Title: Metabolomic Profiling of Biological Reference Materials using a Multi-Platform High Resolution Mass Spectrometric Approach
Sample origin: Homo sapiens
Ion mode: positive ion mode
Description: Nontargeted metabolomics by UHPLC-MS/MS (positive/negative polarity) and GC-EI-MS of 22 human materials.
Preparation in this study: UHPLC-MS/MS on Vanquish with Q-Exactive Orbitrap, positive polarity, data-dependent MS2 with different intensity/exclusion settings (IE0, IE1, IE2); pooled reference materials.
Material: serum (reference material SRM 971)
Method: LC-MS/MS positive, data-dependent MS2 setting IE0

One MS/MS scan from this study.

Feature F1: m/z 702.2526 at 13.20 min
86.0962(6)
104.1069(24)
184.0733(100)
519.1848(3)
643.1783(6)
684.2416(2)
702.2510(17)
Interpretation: Low-mass fragments fit 104.1069 C5H14NO+, 86.0962 C5H12N+. No confident formula. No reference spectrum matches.
